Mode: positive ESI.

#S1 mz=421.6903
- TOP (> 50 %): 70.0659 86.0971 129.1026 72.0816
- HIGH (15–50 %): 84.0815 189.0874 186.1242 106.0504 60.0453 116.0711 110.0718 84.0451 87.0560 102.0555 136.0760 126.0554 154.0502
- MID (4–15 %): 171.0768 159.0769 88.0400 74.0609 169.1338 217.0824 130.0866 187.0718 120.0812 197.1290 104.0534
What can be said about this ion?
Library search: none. No confident formula. Small ions: 171.0768 C7H11N2O3+, 159.0769 C6H11N2O3+, 120.0812 C8H10N+, 116.0711 C5H10NO2+, 106.0504 C3H8NO3+, 102.0555 C4H8NO2+, 88.0400 C3H6NO2+, 87.0560 C3H7N2O+, 86.0971 C5H12N+, 84.0815 C5H10N+, 84.0451 C4H6NO+, 74.0609 C3H8NO+, 72.0816 C4H10N+, 70.0659 C4H8N+, 60.0453 C2H6NO+. Often a marker: 86.0971 (leucine or isoleucine immonium), 84.0815 (lysine or pipecolate immonium), 84.0451 (glutamate or glutamine fragment); isomers are possible. RT = 7.6 min

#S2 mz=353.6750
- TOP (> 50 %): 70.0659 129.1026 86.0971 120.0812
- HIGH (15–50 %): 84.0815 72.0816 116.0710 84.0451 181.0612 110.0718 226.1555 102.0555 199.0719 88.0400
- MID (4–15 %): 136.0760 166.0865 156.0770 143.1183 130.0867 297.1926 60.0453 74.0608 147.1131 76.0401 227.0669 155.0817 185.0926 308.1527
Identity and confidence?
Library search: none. No confident formula. Small ions: 147.1131 C6H15N2O2+, 120.0812 C8H10N+, 116.0710 C5H10NO2+, 102.0555 C4H8NO2+, 88.0400 C3H6NO2+, 86.0971 C5H12N+, 84.0815 C5H10N+, 84.0451 C4H6NO+, 76.0401 C2H6NO2+, 74.0608 C3H8NO+, 72.0816 C4H10N+, 70.0659 C4H8N+, 60.0453 C2H6NO+. Often a marker: 120.0812 (phenylalanine immonium), 86.0971 (leucine or isoleucine immonium), 84.0815 (lysine or pipecolate immonium); isomers are possible. RT = 7.9 min

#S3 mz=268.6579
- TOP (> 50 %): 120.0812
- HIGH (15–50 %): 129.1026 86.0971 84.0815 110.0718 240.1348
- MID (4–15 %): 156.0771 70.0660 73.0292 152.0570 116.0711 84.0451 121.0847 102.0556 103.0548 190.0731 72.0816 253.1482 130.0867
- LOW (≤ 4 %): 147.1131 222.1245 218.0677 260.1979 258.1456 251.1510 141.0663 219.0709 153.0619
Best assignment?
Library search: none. No confident formula. RT = 7.9 min

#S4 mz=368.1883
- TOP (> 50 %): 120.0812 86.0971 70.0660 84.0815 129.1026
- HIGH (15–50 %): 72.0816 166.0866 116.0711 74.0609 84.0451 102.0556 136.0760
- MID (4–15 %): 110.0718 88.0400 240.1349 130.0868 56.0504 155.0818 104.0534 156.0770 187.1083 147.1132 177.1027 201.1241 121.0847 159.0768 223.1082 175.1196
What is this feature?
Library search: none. No confident formula. Small ions: 159.0768 C6H11N2O3+, 156.0770 C6H10N3O2+, 147.1132 C6H15N2O2+, 120.0812 C8H10N+, 116.0711 C5H10NO2+, 102.0556 C4H8NO2+, 88.0400 C3H6NO2+, 86.0971 C5H12N+, 84.0815 C5H10N+, 84.0451 C4H6NO+, 74.0609 C3H8NO+, 72.0816 C4H10N+, 70.0660 C4H8N+, 56.0504 C3H6N+. Often a marker: 120.0812 (phenylalanine immonium), 86.0971 (leucine or isoleucine immonium), 84.0815 (lysine or pipecolate immonium); isomers are possible. RT = 7.9 min

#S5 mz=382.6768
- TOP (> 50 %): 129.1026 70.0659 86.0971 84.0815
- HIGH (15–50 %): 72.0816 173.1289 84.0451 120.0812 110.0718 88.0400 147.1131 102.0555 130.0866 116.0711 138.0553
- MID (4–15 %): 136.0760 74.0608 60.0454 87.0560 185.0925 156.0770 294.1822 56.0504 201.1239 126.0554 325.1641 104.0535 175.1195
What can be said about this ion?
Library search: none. No confident formula. Small ions: 156.0770 C6H10N3O2+, 147.1131 C6H15N2O2+, 120.0812 C8H10N+, 116.0711 C5H10NO2+, 102.0555 C4H8NO2+, 88.0400 C3H6NO2+, 87.0560 C3H7N2O+, 86.0971 C5H12N+, 84.0815 C5H10N+, 84.0451 C4H6NO+, 74.0608 C3H8NO+, 72.0816 C4H10N+, 70.0659 C4H8N+, 60.0454 C2H6NO+, 56.0504 C3H6N+. Often a marker: 120.0812 (phenylalanine immonium), 86.0971 (leucine or isoleucine immonium), 84.0815 (lysine or pipecolate immonium); isomers are possible. RT = 7.7 min

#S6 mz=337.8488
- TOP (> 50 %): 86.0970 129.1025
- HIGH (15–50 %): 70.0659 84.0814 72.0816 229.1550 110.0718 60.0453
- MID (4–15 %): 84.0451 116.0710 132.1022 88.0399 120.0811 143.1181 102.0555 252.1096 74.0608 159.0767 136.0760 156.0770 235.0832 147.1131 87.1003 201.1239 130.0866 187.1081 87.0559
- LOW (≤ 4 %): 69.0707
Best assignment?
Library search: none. No confident formula. Small ions: 120.0811 C8H10N+, 116.0710 C5H10NO2+, 102.0555 C4H8NO2+, 88.0399 C3H6NO2+, 86.0970 C5H12N+, 84.0814 C5H10N+, 84.0451 C4H6NO+, 74.0608 C3H8NO+, 72.0816 C4H10N+, 70.0659 C4H8N+, 60.0453 C2H6NO+. Often a marker: 86.0970 (leucine or isoleucine immonium), 84.0814 (lysine or pipecolate immonium), 70.0659 (proline immonium); isomers are possible. RT = 7.8 min

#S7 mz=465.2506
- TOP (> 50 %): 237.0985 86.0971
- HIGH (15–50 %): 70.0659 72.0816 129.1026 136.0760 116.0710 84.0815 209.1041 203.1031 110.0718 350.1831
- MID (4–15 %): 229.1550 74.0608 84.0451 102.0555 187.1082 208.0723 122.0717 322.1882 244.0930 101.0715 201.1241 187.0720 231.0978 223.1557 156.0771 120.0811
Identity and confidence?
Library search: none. Formula candidates: C26H33N4O4+, score 0.27. Small ions: 156.0771 C6H10N3O2+, 122.0717 C6H8N3+, 120.0811 C8H10N+, 116.0710 C5H10NO2+, 102.0555 C4H8NO2+, 101.0715 C4H9N2O+, 86.0971 C5H12N+, 84.0815 C5H10N+, 84.0451 C4H6NO+, 74.0608 C3H8NO+, 72.0816 C4H10N+, 70.0659 C4H8N+. Often a marker: 86.0971 (leucine or isoleucine immonium), 84.0815 (lysine or pipecolate immonium), 70.0659 (proline immonium); isomers are possible. RT = 7.9 min

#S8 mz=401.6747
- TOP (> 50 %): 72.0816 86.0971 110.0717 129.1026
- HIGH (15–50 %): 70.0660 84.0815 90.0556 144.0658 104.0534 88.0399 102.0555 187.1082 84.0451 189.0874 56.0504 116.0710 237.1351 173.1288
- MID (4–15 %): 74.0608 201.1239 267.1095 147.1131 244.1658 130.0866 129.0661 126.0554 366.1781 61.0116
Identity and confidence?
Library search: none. No confident formula. Small ions: 147.1131 C6H15N2O2+, 144.0658 C6H10NO3+, 129.0661 C5H9N2O2+, 116.0710 C5H10NO2+, 102.0555 C4H8NO2+, 90.0556 C3H8NO2+, 88.0399 C3H6NO2+, 86.0971 C5H12N+, 84.0815 C5H10N+, 84.0451 C4H6NO+, 74.0608 C3H8NO+, 72.0816 C4H10N+, 70.0660 C4H8N+, 56.0504 C3H6N+. Often a marker: 86.0971 (leucine or isoleucine immonium), 84.0815 (lysine or pipecolate immonium), 84.0451 (glutamate or glutamine fragment); isomers are possible. RT = 7.6 min

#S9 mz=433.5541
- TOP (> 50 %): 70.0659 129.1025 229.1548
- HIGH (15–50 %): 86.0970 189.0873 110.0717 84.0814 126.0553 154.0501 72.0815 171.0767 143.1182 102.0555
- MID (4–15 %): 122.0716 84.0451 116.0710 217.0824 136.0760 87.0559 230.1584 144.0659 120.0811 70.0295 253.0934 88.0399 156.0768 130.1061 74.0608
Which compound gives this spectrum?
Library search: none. No confident formula. Small ions: 171.0767 C7H11N2O3+, 156.0768 C6H10N3O2+, 144.0659 C6H10NO3+, 122.0716 C6H8N3+, 120.0811 C8H10N+, 116.0710 C5H10NO2+, 102.0555 C4H8NO2+, 88.0399 C3H6NO2+, 87.0559 C3H7N2O+, 86.0970 C5H12N+, 84.0814 C5H10N+, 84.0451 C4H6NO+, 72.0815 C4H10N+, 70.0659 C4H8N+, 70.0295 C3H4NO+. Often a marker: 86.0970 (leucine or isoleucine immonium), 84.0814 (lysine or pipecolate immonium), 70.0659 (proline immonium); isomers are possible. RT = 7.8 min

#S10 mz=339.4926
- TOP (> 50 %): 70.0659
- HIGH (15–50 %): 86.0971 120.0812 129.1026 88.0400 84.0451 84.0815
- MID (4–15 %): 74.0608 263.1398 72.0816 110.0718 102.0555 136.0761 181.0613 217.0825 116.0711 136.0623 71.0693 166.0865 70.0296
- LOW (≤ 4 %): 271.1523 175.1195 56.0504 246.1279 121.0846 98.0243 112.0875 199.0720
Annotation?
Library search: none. No confident formula. Small ions: 120.0812 C8H10N+, 116.0711 C5H10NO2+, 102.0555 C4H8NO2+, 88.0400 C3H6NO2+, 86.0971 C5H12N+, 84.0815 C5H10N+, 84.0451 C4H6NO+, 74.0608 C3H8NO+, 72.0816 C4H10N+, 70.0659 C4H8N+. Often a marker: 120.0812 (phenylalanine immonium), 86.0971 (leucine or isoleucine immonium), 84.0815 (lysine or pipecolate immonium); isomers are possible. RT = 7.8 min

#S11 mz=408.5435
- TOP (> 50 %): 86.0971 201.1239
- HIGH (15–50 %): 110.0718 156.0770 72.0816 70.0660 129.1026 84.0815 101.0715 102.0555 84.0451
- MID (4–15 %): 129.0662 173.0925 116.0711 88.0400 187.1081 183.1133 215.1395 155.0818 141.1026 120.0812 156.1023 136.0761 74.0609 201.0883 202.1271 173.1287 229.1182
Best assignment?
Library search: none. No confident formula. Small ions: 173.0925 C7H13N2O3+, 156.0770 C6H10N3O2+, 129.0662 C5H9N2O2+, 120.0812 C8H10N+, 116.0711 C5H10NO2+, 102.0555 C4H8NO2+, 101.0715 C4H9N2O+, 88.0400 C3H6NO2+, 86.0971 C5H12N+, 84.0815 C5H10N+, 84.0451 C4H6NO+, 74.0609 C3H8NO+, 72.0816 C4H10N+, 70.0660 C4H8N+. Often a marker: 86.0971 (leucine or isoleucine immonium), 84.0815 (lysine or pipecolate immonium), 84.0451 (glutamate or glutamine fragment); isomers are possible. RT = 7.9 min

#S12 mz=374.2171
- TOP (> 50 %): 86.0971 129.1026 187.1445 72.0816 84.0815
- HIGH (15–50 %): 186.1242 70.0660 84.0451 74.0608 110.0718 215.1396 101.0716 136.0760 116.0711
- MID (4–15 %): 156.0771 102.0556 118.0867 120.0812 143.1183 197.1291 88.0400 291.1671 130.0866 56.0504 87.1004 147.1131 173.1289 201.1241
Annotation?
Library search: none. No confident formula. Small ions: 156.0771 C6H10N3O2+, 147.1131 C6H15N2O2+, 120.0812 C8H10N+, 118.0867 C5H12NO2+, 116.0711 C5H10NO2+, 102.0556 C4H8NO2+, 101.0716 C4H9N2O+, 88.0400 C3H6NO2+, 86.0971 C5H12N+, 84.0815 C5H10N+, 84.0451 C4H6NO+, 74.0608 C3H8NO+, 72.0816 C4H10N+, 70.0660 C4H8N+, 56.0504 C3H6N+. Often a marker: 86.0971 (leucine or isoleucine immonium), 84.0815 (lysine or pipecolate immonium), 84.0451 (glutamate or glutamine fragment); isomers are possible. RT = 7.9 min

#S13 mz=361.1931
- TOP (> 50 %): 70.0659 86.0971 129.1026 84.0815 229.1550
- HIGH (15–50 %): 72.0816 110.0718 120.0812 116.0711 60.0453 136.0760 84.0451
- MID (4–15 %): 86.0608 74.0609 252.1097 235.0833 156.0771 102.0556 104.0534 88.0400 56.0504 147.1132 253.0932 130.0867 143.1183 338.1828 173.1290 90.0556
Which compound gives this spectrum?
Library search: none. Formula candidates: C20H26FN2O3+, score 0.13. Small ions: 156.0771 C6H10N3O2+, 147.1132 C6H15N2O2+, 120.0812 C8H10N+, 116.0711 C5H10NO2+, 102.0556 C4H8NO2+, 90.0556 C3H8NO2+, 88.0400 C3H6NO2+, 86.0971 C5H12N+, 86.0608 C4H8NO+, 84.0815 C5H10N+, 84.0451 C4H6NO+, 74.0609 C3H8NO+, 72.0816 C4H10N+, 70.0659 C4H8N+, 60.0453 C2H6NO+, 56.0504 C3H6N+. Often a marker: 120.0812 (phenylalanine immonium), 86.0971 (leucine or isoleucine immonium), 84.0815 (lysine or pipecolate immonium); isomers are possible. RT = 7.6 min

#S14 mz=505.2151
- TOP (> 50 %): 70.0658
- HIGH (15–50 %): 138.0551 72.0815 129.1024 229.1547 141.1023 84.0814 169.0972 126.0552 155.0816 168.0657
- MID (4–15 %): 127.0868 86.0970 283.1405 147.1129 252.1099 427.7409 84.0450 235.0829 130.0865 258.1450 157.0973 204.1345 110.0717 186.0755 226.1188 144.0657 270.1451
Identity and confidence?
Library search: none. No confident formula. Small ions: 147.1129 C6H15N2O2+, 144.0657 C6H10NO3+, 86.0970 C5H12N+, 84.0814 C5H10N+, 84.0450 C4H6NO+, 72.0815 C4H10N+, 70.0658 C4H8N+. Often a marker: 84.0814 (lysine or pipecolate immonium), 70.0658 (proline immonium); isomers are possible. RT = 7.6 min

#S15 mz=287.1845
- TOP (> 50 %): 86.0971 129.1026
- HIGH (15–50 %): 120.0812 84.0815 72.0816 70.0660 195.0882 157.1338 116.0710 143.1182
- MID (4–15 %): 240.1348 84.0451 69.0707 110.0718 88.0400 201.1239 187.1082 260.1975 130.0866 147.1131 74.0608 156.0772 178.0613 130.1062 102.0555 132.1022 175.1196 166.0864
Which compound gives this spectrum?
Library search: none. No confident formula. Small ions: 156.0772 C6H10N3O2+, 120.0812 C8H10N+, 86.0971 C5H12N+, 84.0815 C5H10N+, 84.0451 C4H6NO+, 74.0608 C3H8NO+, 72.0816 C4H10N+, 70.0660 C4H8N+, 69.0707 C5H9+. Often a marker: 120.0812 (phenylalanine immonium), 86.0971 (leucine or isoleucine immonium), 84.0815 (lysine or pipecolate immonium); isomers are possible. RT = 7.9 min

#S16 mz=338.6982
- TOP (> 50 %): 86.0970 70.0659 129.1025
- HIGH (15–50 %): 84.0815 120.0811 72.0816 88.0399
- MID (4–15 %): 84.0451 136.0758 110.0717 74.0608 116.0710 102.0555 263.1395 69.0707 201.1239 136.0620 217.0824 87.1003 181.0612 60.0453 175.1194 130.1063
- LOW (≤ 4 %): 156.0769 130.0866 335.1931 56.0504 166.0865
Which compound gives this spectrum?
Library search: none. No confident formula. Small ions: 120.0811 C8H10N+, 116.0710 C5H10NO2+, 102.0555 C4H8NO2+, 88.0399 C3H6NO2+, 86.0970 C5H12N+, 84.0815 C5H10N+, 84.0451 C4H6NO+, 74.0608 C3H8NO+, 72.0816 C4H10N+, 70.0659 C4H8N+, 69.0707 C5H9+. Often a marker: 120.0811 (phenylalanine immonium), 86.0970 (leucine or isoleucine immonium), 84.0815 (lysine or pipecolate immonium); isomers are possible. RT = 7.8 min

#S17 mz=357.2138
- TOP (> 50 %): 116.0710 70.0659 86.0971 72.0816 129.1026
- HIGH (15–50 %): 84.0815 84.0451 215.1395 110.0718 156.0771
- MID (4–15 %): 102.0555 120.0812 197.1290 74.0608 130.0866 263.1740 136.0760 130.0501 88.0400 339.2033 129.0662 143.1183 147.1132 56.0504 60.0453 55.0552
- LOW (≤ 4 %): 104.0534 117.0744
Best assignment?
[M+H]+ of C16H28N4O5; a weak lead is Gln-Leu-Pro, CC(C)CC(NC(=O)C(N)CCC(N)=O)C(=O)N1CCCC1C(=O)O or something close to it. Confidence 0.50. RT = 7.9 min.
Annotated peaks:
- 55.0552 C4H7+
- 56.0504 C3H6N+
- 60.0453 C2H6NO+
- 70.0659 C4H8N+
- 72.0816 C4H10N+
- 74.0608 C3H8NO+
- 84.0451 C4H6NO+
- 84.0815 C5H10N+
- 86.0971 C5H12N+
- 88.0400 C3H6NO2+
- 102.0555 C4H8NO2+
- 110.0718 C5H8N3+
- 116.0710 C5H10NO2+
- 120.0812 C8H10N+
- 129.0662 C5H9N2O2+
- 129.1026 C6H13N2O+
- 130.0501 C5H8NO3+
- 130.0866 C6H12NO2+
- 136.0760 C8H10NO+
- 143.1183 C7H15N2O+
- 147.1132 C6H15N2O2+
- 156.0771 C6H10N3O2+
- 197.1290 C10H17N2O2+
- 215.1395 C10H19N2O3+
- 339.2033 C16H27N4O4+ (loss of H2O)

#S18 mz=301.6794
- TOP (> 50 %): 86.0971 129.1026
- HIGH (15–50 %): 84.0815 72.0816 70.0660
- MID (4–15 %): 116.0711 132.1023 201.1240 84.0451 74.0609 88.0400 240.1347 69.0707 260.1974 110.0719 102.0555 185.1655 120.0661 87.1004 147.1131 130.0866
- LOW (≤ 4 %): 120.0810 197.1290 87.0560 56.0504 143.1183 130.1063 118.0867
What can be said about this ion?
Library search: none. No confident formula. Small ions: 88.0400 C3H6NO2+, 86.0971 C5H12N+, 84.0815 C5H10N+, 84.0451 C4H6NO+, 74.0609 C3H8NO+, 72.0816 C4H10N+, 70.0660 C4H8N+, 69.0707 C5H9+. Often a marker: 86.0971 (leucine or isoleucine immonium), 84.0815 (lysine or pipecolate immonium), 70.0660 (proline immonium); isomers are possible. RT = 8.0 min

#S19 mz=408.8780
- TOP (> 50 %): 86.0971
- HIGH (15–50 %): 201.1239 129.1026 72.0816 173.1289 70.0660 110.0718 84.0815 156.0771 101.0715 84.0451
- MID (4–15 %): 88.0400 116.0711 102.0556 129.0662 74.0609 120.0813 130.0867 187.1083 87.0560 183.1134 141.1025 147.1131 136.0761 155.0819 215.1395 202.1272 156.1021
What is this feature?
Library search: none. No confident formula. Small ions: 156.0771 C6H10N3O2+, 147.1131 C6H15N2O2+, 129.0662 C5H9N2O2+, 120.0813 C8H10N+, 116.0711 C5H10NO2+, 102.0556 C4H8NO2+, 101.0715 C4H9N2O+, 88.0400 C3H6NO2+, 87.0560 C3H7N2O+, 86.0971 C5H12N+, 84.0815 C5H10N+, 84.0451 C4H6NO+, 74.0609 C3H8NO+, 72.0816 C4H10N+, 70.0660 C4H8N+. Often a marker: 86.0971 (leucine or isoleucine immonium), 84.0815 (lysine or pipecolate immonium), 84.0451 (glutamate or glutamine fragment); isomers are possible. RT = 7.9 min

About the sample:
Sample origin: Mus musculus
MS platform: Q-Exactive
Study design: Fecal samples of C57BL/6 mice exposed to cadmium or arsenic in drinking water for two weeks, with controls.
Run details: medium: drinking water; material: feces; strain: C57BL/6; time: 2 weeks exposure; method: nanoLC Q-Exactive positive DDA
Data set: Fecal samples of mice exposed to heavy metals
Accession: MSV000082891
